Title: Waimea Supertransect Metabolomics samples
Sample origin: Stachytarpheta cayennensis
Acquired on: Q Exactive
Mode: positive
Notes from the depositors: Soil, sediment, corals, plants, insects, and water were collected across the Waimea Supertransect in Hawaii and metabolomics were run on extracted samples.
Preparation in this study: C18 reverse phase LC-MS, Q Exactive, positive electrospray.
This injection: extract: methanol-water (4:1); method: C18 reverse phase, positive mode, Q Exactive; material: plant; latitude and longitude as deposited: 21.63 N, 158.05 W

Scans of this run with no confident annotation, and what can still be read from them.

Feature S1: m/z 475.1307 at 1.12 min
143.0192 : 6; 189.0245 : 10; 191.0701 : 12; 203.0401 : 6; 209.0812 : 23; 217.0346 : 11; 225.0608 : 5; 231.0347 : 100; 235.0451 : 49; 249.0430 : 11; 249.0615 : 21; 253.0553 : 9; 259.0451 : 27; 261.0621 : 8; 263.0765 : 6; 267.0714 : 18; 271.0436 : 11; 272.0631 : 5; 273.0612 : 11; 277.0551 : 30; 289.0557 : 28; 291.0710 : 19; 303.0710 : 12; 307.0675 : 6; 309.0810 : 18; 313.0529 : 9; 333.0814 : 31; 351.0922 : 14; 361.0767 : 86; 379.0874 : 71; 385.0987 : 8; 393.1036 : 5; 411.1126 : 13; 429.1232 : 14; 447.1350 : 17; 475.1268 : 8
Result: Formula candidates: C17H23N4O12+ 0.59. Top candidate: [M+H]+ of C17H22N4O12. Under C17H23N4O12+: peaks explained: 393.1036 C15H21O12+, 379.0874 C14H19O12+, 313.0529 C8H13N2O11+, 289.0557 C11H13O9+, 273.0612 C11H13O8+, 267.0714 C9H15O9+, 263.0765 C10H15O8+, 259.0451 C10H11O8+, 253.0553 C8H13O9+, 249.0615 C9H13O8+, 235.0451 C8H11O8+, 231.0347 C5H11O10+, 225.0608 C7H13O8+, 217.0346 C8H9O7+, 209.0812 C11H13O4+, 203.0401 C4H11O9+, 191.0701 C11H11O3+, 189.0245 C3H9O9+, 143.0192 C2H7O7+.

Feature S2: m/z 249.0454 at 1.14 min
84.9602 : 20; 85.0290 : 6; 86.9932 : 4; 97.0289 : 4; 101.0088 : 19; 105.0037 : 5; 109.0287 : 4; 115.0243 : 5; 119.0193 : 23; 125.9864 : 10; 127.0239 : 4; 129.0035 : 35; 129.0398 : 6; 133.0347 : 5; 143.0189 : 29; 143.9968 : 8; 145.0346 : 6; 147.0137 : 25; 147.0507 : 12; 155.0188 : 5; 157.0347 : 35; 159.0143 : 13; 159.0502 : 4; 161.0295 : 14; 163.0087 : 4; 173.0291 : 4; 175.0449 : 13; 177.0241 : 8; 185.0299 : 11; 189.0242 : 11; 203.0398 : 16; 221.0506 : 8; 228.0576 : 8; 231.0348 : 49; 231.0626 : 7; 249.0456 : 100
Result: Precursor loses H2O to 231.0348, CH2O2 to 203.0398, CH2O2 + H2O to 185.0299, C2H2O3 to 175.0449.

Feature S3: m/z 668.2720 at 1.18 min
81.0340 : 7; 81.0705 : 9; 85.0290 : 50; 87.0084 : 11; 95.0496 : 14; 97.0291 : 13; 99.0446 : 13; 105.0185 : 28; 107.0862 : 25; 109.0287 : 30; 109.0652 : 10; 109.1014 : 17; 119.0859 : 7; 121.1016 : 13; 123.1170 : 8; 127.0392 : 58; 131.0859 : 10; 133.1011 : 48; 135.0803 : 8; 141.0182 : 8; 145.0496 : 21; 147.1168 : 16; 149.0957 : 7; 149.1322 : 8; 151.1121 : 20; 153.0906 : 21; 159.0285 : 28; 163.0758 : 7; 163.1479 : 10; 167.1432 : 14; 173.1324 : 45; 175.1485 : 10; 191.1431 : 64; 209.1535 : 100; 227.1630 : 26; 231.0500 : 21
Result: No annotation.

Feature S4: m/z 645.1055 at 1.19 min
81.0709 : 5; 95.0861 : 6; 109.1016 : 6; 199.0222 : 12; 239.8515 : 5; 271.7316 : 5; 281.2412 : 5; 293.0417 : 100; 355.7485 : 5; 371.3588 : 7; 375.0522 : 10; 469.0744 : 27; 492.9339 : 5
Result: Likely formula C27H26O17 ([M+Na]+, ion C27H26NaO17+).

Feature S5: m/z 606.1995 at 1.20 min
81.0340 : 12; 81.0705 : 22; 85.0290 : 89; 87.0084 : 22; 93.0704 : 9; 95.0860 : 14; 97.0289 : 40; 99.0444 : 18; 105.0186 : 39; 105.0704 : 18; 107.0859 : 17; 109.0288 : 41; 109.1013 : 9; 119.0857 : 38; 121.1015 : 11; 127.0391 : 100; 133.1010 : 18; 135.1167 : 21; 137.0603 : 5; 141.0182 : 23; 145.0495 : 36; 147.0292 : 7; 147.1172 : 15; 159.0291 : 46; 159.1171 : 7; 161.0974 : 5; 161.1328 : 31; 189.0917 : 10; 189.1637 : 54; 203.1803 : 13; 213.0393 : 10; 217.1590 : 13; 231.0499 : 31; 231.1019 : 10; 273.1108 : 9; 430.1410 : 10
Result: Likely formula C25H32O16 ([M+NH4]+, ion C25H36NO16+). Class: Organooxygen compounds.
Assigned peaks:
231.1019: C14H15O3+
231.0499: C9H11O7+
217.1590: C15H21O+
213.0393: C9H9O6+
203.1803: C15H23+
189.1637: C14H21+
189.0917: C12H13O2+
161.1328: C12H17+
161.0974: C11H13O+
159.1171: C12H15+
159.0291: C6H7O5+
147.1172: C11H15+
147.0292: C5H7O5+
145.0495: C6H9O4+
141.0182: C6H5O4+
137.0603: C8H9O2+
135.1167: C10H15+
133.1010: C10H13+
127.0391: C6H7O3+
121.1015: C9H13+
119.0857: C9H11+
109.1013: C8H13+
109.0288: C6H5O2+
107.0859: C8H11+
105.0704: C8H9+
105.0186: C3H5O4+
99.0444: C5H7O2+
97.0289: C5H5O2+
95.0860: C7H11+
93.0704: C7H9+
87.0084: C3H3O3+
85.0290: C4H5O2+
81.0705: C6H9+
81.0340: C5H5O+

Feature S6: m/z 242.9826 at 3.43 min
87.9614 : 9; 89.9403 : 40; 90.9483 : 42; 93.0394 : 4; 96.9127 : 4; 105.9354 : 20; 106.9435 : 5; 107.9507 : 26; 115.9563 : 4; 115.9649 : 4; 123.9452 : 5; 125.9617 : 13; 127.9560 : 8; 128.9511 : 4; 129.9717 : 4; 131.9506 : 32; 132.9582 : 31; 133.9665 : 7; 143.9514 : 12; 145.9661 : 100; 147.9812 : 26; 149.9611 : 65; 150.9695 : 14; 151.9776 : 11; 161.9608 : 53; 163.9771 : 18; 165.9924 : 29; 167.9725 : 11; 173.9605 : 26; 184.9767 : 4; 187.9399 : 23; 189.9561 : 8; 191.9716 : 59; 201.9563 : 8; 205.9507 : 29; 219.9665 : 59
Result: Likely inorganic or metal-containing ion.

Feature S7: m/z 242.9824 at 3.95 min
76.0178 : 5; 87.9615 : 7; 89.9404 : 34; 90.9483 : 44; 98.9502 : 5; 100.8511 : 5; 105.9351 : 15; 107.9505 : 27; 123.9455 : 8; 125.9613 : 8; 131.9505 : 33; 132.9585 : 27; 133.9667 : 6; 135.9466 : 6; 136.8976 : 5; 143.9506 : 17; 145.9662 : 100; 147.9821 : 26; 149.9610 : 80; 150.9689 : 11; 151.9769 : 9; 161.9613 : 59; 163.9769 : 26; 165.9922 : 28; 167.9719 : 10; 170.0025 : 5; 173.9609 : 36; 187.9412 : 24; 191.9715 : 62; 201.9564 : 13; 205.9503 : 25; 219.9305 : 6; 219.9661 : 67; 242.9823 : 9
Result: Likely inorganic or metal-containing ion.

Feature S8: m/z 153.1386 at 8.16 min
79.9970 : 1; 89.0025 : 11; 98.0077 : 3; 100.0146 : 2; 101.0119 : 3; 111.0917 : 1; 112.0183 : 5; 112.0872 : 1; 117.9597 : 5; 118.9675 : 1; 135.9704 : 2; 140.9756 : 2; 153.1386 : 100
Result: Unknown.

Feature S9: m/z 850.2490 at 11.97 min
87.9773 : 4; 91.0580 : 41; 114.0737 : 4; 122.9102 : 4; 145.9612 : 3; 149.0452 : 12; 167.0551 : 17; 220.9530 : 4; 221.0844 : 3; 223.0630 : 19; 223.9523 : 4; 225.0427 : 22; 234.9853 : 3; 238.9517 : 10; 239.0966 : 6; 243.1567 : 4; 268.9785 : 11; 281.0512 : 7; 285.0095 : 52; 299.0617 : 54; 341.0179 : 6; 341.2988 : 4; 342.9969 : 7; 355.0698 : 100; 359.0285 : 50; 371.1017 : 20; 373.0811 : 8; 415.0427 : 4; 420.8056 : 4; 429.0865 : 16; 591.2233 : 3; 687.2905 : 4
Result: Likely siloxane background ion.

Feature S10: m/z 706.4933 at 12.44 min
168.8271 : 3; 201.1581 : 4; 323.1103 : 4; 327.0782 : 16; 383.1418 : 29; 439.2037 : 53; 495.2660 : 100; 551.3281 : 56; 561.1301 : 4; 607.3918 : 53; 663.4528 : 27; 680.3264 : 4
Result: Formula candidates: C46H64N3O3+ 0.27.
